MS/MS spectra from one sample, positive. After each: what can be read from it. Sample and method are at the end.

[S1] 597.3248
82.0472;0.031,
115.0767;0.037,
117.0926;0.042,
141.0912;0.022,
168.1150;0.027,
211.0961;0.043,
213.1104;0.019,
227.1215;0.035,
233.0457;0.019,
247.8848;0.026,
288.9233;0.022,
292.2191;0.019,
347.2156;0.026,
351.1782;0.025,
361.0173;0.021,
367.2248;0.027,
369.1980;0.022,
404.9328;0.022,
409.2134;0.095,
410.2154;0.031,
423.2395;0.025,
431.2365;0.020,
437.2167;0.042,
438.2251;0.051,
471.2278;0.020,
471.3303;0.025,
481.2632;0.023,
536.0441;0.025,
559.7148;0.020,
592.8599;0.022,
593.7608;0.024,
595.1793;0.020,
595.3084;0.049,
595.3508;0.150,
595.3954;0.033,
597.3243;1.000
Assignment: Composition C29H50NaO11+; not identified further. A better scan would help confirm this. RT = 5.0 min

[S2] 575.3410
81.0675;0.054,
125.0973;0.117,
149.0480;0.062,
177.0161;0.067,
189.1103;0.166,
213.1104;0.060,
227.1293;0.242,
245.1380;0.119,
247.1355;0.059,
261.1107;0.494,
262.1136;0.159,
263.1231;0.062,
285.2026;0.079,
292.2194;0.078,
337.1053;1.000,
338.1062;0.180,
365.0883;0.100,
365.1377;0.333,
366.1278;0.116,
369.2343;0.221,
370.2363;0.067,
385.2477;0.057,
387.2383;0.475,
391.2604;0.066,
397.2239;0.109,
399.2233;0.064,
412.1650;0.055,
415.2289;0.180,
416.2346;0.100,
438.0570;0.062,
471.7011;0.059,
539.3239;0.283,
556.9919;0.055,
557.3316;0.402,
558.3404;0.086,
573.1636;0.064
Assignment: Tentative composition C29H51O11+. A better scan would help confirm this. RT = 5.0 min

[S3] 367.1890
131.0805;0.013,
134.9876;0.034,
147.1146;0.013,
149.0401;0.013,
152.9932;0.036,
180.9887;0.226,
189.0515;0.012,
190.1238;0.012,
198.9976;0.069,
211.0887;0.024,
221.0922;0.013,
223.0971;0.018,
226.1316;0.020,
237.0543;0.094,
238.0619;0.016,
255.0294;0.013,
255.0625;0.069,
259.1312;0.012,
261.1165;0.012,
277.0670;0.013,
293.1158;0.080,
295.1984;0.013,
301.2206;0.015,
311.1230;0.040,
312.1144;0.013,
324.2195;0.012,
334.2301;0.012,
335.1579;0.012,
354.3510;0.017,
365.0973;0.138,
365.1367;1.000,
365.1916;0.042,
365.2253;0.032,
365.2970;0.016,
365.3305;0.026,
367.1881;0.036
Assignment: Tentative composition C16H32O7P+. A better scan would help confirm this. Much of the strong signal is not assigned to this ion. RT = 5.0 min

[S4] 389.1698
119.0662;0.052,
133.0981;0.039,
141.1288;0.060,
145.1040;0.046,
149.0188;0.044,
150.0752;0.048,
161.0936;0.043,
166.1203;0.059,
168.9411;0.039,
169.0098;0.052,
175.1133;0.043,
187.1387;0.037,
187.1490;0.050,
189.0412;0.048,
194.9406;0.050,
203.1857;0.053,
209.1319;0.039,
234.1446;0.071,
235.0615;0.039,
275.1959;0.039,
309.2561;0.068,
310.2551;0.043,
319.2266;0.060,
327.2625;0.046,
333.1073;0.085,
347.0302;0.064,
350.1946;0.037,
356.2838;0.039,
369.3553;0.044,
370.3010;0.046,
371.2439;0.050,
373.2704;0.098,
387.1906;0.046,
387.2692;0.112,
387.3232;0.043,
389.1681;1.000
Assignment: Tentative composition C16H31NaO7P+. This ion alone may not settle the call. RT = 5.0 min

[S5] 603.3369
97.1022;0.108,
107.0886;0.044,
125.0980;0.076,
126.0960;0.056,
135.0828;0.036,
143.1041;0.038,
153.0926;0.063,
171.1011;0.051 = C9H15O3+,
172.1055;0.031,
189.1113;0.188 = C9H17O4+,
190.1133;0.045,
210.0605;0.033,
227.1282;0.649 = C12H19O4+,
228.1305;0.113,
245.1385;0.050 = C12H21O5+,
261.1100;0.088,
323.1819;0.036,
365.1340;0.110,
375.9453;0.039,
379.2055;0.059,
397.2239;0.535 = C21H33O7+,
398.2273;0.162,
399.2244;0.045,
415.2329;1.000 = C21H35O8+,
416.2397;0.168 = C21H36O8+•,
416.3052;0.032,
450.1310;0.034,
551.3354;0.039,
567.3146;0.295 = C30H47O10+ (2 H2O lost),
568.3199;0.114,
569.3235;0.079,
585.2733;0.062,
585.3278;0.308 = C30H49O11+ (H2O lost),
586.3196;0.085,
587.3260;0.063,
601.3639;0.041
Assignment: Tentative composition C30H51O12+. RT = 5.1 min

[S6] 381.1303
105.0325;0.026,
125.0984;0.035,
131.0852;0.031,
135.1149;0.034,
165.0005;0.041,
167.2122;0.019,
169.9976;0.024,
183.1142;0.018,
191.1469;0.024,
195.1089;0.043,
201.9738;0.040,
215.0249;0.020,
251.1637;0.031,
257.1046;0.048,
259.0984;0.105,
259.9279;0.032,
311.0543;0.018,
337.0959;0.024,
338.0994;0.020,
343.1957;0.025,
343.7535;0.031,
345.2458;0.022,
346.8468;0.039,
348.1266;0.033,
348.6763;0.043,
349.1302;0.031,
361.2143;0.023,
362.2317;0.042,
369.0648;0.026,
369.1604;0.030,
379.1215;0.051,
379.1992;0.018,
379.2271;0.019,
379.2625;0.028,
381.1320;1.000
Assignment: Tentative composition C20H22NaO6+. RT = 5.1 min

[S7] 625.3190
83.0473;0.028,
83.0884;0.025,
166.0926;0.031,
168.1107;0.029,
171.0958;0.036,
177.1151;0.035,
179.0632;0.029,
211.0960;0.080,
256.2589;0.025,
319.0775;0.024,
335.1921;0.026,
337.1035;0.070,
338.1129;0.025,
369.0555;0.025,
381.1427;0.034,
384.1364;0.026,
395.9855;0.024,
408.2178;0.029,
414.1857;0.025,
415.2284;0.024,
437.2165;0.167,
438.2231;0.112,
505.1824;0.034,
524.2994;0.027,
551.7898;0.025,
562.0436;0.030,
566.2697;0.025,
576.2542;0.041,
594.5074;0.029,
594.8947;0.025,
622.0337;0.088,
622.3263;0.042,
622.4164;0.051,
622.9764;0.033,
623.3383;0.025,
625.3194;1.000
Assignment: Tentative composition C30H50NaO12+. A better scan would help confirm this. RT = 5.1 min

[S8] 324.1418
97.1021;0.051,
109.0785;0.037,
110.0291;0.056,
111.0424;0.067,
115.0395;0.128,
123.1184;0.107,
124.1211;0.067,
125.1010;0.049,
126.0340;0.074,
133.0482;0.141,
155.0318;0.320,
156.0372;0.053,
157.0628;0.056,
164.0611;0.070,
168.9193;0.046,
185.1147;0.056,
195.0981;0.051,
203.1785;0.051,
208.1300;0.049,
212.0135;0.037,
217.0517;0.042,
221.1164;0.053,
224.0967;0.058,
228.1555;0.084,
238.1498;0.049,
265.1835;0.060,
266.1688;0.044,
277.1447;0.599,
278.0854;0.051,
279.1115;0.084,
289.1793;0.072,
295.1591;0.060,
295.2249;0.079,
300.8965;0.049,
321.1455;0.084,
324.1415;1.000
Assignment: Composition C14H23NNaO6+; not identified further. A better scan would help confirm this. RT = 5.1 min

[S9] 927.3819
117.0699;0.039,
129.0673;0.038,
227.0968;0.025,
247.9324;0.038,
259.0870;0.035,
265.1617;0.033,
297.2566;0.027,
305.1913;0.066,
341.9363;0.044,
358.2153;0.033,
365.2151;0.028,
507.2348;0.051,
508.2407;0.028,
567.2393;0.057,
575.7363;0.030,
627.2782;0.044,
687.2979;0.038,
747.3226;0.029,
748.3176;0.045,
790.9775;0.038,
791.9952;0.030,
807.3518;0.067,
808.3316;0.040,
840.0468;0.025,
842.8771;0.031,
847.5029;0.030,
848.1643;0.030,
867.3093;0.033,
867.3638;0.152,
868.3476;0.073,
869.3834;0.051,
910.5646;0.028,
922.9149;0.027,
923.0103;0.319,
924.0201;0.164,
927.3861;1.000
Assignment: Neutral losses: C2H4O2 to 867.3638. Fragments with one fitting formula: 117.0699 C9H9+. RT = 5.1 min

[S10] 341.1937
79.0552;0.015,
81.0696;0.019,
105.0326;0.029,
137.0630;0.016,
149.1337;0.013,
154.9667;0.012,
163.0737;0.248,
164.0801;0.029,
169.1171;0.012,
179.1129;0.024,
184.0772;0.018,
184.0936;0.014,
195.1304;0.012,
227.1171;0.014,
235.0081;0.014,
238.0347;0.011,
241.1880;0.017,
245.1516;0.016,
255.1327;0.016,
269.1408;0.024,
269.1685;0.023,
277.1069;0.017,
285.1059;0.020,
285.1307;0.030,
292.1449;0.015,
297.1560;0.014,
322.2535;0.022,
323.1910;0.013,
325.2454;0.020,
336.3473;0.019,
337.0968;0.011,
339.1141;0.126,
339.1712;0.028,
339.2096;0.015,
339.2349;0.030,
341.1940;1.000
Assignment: Tentative composition C18H29O6+. A better scan would help confirm this. RT = 5.2 min

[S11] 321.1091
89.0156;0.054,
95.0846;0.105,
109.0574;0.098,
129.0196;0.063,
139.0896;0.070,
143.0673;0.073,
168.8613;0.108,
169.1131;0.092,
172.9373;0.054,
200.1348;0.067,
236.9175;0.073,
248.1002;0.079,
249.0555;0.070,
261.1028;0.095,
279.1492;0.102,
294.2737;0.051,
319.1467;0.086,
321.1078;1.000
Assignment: Tentative composition C18H18NaO4+. A better scan would help confirm this. RT = 5.2 min

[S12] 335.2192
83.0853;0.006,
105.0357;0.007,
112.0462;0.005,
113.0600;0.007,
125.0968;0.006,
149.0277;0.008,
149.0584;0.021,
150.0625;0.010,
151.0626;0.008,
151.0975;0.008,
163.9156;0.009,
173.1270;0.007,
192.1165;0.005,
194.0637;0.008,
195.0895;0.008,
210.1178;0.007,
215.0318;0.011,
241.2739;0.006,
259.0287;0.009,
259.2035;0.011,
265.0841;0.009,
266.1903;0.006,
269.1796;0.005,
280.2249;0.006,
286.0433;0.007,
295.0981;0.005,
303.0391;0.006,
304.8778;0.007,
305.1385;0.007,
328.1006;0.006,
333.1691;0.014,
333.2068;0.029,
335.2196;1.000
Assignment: Tentative composition C18H32NaO4+. A better scan would help confirm this. RT = 5.2 min

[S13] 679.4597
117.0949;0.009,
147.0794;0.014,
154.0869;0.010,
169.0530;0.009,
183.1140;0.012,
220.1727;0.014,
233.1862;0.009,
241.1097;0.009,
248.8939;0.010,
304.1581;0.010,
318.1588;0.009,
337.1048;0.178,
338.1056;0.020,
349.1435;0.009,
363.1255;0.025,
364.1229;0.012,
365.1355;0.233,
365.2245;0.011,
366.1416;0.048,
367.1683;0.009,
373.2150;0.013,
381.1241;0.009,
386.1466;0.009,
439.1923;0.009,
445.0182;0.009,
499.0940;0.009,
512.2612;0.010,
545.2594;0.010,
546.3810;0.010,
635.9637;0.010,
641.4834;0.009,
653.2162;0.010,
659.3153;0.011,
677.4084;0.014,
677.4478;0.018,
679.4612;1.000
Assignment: Tentative composition C33H68NaO12+. This ion alone may not settle the call. RT = 5.2 min

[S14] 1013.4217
95.0516;0.041,
129.0707;0.066,
143.0847;0.053 = C11H11+,
144.1115;0.050,
155.0884;0.037,
164.9216;0.043,
169.0983;0.061,
171.1138;0.041,
177.0924;0.041,
183.1200;0.035,
195.1164;0.060 = C15H15+,
199.1141;0.041,
270.1612;0.036 = C18H22O2+•,
289.1779;0.043,
300.2141;0.042,
311.1325;0.062 = C12H23O9+,
330.8501;0.036,
331.2019;0.066 = C22H28NaO+,
392.2349;0.037 = C26H32O3+•,
491.2459;0.036,
599.2697;0.066,
653.2783;0.066,
691.7482;0.041,
703.3854;0.053,
713.3152;0.122,
714.3305;0.042,
773.3544;0.038,
833.3801;0.040,
876.9633;0.042,
893.1974;0.038,
893.3768;0.066,
953.3341;0.049,
953.4029;0.117,
954.3795;0.128,
955.4153;0.063,
1013.4205;1.000 = C46H70NaO23+ (precursor)
Assignment: Tentative composition C46H70NaO23+. A better scan would help confirm this. (p = 0.78). RT = 5.2 min

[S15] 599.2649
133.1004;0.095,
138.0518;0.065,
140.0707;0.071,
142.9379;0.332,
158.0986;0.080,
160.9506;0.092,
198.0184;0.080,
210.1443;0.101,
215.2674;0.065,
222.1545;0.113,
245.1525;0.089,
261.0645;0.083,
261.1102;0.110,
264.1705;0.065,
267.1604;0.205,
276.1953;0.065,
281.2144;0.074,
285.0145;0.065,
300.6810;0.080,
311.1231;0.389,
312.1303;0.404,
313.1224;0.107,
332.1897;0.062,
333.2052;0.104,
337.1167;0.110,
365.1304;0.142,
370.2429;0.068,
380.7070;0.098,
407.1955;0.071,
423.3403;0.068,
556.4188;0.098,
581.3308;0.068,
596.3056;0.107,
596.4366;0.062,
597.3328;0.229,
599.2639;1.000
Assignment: Fragments with one fitting formula: 140.0707 C7H10NO2+, 133.1004 C10H13+. RT = 5.2 min

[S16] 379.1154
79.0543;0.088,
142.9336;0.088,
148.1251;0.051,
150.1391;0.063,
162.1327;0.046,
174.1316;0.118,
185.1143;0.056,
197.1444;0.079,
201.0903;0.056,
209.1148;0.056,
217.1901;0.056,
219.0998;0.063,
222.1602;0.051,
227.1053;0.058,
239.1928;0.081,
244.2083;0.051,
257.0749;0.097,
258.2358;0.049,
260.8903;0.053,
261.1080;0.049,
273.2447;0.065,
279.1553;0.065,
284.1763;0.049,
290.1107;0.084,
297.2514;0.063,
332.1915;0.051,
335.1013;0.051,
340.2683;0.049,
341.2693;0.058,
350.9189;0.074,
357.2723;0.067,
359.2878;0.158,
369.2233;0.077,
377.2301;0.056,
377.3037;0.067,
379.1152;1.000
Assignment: Tentative composition C20H20NaO6+. RT = 5.2 min

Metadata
Species: Homo sapiens
MS platform: maXis
Preparation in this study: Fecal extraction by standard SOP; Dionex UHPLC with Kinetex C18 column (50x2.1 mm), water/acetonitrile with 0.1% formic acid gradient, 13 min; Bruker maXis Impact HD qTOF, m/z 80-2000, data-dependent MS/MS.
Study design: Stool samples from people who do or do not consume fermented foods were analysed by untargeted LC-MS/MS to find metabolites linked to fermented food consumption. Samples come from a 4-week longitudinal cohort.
Sample metadata: material: feces
Study: Danone fermentation study
Tags: fecal, fermentation, fermented foods
